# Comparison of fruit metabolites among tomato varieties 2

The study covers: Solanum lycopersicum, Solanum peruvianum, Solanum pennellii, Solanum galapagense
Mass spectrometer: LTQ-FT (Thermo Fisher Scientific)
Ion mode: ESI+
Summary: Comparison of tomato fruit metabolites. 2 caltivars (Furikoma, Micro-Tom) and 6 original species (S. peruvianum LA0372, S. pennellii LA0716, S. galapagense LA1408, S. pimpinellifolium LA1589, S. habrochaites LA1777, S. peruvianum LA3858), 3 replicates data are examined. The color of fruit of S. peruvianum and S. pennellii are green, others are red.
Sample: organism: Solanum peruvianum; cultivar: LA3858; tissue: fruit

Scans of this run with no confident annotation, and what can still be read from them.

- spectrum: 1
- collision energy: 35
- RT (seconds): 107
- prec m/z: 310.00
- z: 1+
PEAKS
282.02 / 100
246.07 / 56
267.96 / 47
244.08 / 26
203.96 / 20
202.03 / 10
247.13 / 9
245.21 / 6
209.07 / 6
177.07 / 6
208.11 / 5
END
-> Reads as inorganic or metal-containing ion. A better scan would help confirm this. Estimated probability 0.78.

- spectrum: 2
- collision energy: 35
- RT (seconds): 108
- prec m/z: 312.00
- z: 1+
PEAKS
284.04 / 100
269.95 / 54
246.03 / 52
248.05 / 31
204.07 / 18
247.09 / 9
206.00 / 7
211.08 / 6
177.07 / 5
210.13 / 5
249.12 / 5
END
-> Reads as inorganic or metal-containing ion. A better scan would help confirm this. Estimated probability 0.78.

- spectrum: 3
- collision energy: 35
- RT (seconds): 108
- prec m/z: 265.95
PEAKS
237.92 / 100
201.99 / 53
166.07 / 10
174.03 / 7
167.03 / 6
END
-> Reads as inorganic or metal-containing ion. A better scan would help confirm this. Estimated probability 0.78.

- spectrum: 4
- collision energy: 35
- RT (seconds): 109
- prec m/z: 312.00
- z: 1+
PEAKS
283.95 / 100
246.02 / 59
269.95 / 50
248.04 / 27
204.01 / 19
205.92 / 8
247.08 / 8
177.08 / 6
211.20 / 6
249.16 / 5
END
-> Reads as inorganic or metal-containing ion. Estimated probability 0.80.

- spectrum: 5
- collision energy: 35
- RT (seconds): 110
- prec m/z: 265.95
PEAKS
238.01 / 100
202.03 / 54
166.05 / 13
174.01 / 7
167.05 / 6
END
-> Reads as inorganic or metal-containing ion. A better scan would help confirm this. Estimated probability 0.78.

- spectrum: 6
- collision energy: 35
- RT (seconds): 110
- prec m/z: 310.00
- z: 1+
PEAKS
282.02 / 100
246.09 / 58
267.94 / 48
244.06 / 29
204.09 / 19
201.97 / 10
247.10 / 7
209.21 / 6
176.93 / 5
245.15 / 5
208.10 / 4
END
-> Reads as inorganic or metal-containing ion. A better scan would help confirm this. Estimated probability 0.78.

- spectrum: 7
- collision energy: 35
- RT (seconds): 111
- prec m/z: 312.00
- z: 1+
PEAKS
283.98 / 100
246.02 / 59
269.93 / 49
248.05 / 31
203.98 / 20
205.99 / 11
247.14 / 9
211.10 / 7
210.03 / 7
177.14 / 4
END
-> Reads as inorganic or metal-containing ion. A better scan would help confirm this. Estimated probability 0.78.

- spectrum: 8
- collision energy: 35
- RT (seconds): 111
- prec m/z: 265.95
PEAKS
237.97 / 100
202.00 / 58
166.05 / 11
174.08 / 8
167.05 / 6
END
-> Reads as inorganic or metal-containing ion. A better scan would help confirm this. Estimated probability 0.78.

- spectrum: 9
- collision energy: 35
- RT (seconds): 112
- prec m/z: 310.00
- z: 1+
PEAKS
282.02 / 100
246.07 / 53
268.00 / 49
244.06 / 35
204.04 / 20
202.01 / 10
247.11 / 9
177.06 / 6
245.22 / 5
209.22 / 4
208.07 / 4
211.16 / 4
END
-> Reads as inorganic or metal-containing ion. A better scan would help confirm this. Estimated probability 0.78.

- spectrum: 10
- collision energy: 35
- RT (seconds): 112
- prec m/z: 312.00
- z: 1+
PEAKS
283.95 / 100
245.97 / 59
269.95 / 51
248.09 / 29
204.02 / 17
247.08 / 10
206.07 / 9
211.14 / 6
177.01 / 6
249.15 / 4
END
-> Reads as inorganic or metal-containing ion. A better scan would help confirm this. Estimated probability 0.78.

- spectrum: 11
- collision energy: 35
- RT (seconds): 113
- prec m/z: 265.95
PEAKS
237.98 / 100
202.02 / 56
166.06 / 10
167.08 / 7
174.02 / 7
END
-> Reads as inorganic or metal-containing ion. A better scan would help confirm this. Estimated probability 0.78.

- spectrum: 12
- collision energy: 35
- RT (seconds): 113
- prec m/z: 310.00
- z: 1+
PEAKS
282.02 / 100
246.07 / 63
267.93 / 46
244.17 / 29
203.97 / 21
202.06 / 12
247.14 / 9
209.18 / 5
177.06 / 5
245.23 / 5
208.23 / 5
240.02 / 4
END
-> Reads as inorganic or metal-containing ion. A better scan would help confirm this. Estimated probability 0.78.

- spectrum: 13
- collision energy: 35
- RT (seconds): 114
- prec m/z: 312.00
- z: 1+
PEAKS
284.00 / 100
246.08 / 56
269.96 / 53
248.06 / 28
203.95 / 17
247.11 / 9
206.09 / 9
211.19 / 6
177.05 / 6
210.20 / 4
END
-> Reads as inorganic or metal-containing ion. A better scan would help confirm this. Estimated probability 0.78.

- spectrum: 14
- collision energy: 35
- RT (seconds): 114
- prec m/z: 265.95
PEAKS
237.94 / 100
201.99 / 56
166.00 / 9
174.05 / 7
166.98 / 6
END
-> Reads as inorganic or metal-containing ion. A better scan would help confirm this. Estimated probability 0.78.

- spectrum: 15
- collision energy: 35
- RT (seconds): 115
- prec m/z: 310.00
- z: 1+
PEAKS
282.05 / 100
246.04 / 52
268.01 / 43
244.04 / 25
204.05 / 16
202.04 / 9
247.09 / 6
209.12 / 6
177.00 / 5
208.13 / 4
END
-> Reads as inorganic or metal-containing ion. A better scan would help confirm this. Estimated probability 0.78.

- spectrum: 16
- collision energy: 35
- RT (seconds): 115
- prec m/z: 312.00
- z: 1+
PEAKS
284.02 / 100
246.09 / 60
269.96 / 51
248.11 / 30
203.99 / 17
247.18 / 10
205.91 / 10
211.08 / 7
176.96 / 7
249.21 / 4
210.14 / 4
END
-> Reads as inorganic or metal-containing ion. A better scan would help confirm this. Estimated probability 0.78.

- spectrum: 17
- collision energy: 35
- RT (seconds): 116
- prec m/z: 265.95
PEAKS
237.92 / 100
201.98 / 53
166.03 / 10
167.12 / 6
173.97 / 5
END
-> Reads as inorganic or metal-containing ion. A better scan would help confirm this. Estimated probability 0.78.

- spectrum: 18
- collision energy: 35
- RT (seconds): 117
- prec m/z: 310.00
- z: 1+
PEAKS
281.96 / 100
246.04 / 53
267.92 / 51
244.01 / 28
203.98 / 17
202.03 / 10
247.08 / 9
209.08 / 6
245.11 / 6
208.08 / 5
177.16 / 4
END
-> Reads as inorganic or metal-containing ion. A better scan would help confirm this. Estimated probability 0.78.

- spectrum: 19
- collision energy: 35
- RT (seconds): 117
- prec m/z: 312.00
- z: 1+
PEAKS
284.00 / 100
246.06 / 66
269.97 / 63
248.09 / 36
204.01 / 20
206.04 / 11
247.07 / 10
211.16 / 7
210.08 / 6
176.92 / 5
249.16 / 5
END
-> Reads as inorganic or metal-containing ion. A better scan would help confirm this. Estimated probability 0.78.

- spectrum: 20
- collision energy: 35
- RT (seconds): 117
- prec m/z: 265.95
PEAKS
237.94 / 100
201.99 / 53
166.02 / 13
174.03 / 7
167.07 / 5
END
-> Reads as inorganic or metal-containing ion. A better scan would help confirm this. Estimated probability 0.78.

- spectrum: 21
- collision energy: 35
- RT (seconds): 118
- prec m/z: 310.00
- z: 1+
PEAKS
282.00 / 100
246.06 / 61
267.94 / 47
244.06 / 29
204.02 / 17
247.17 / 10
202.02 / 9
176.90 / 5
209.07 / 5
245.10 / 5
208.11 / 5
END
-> Reads as inorganic or metal-containing ion. A better scan would help confirm this. Estimated probability 0.78.

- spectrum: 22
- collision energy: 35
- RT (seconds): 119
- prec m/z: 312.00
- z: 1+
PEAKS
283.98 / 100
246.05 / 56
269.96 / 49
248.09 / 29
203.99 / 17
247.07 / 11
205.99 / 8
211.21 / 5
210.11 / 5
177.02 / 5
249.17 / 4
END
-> Reads as inorganic or metal-containing ion. A better scan would help confirm this. Estimated probability 0.78.

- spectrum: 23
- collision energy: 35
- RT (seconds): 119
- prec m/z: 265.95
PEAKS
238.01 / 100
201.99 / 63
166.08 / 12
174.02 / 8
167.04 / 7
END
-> Reads as inorganic or metal-containing ion. A better scan would help confirm this. Estimated probability 0.78.

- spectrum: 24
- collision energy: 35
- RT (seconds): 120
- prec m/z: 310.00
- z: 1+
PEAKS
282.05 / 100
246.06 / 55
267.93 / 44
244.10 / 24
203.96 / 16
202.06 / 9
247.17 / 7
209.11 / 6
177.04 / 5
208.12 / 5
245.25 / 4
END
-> Reads as inorganic or metal-containing ion. A better scan would help confirm this. Estimated probability 0.78.

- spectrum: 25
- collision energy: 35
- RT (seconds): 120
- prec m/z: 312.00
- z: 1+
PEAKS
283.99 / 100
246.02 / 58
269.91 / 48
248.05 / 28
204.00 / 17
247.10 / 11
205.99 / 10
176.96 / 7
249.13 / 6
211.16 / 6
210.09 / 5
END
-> Reads as inorganic or metal-containing ion. A better scan would help confirm this. Estimated probability 0.78.

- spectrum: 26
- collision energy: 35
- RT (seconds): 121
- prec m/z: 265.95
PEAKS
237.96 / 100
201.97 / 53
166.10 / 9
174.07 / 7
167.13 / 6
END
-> Reads as inorganic or metal-containing ion. Estimated probability 0.80.

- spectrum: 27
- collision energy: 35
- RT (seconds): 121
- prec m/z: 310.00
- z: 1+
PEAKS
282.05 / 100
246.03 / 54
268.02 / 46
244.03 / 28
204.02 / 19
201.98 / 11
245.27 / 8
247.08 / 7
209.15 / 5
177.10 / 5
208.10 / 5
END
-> Reads as inorganic or metal-containing ion. A better scan would help confirm this. Estimated probability 0.78.

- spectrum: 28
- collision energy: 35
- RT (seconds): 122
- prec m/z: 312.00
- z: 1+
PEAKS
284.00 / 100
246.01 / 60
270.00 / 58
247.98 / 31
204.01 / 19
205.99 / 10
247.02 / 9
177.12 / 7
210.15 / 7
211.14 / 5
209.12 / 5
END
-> Reads as inorganic or metal-containing ion. A better scan would help confirm this. Estimated probability 0.78.

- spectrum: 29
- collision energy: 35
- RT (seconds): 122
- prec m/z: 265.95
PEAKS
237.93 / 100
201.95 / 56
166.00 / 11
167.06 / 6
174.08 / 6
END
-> Reads as inorganic or metal-containing ion. Estimated probability 0.80.
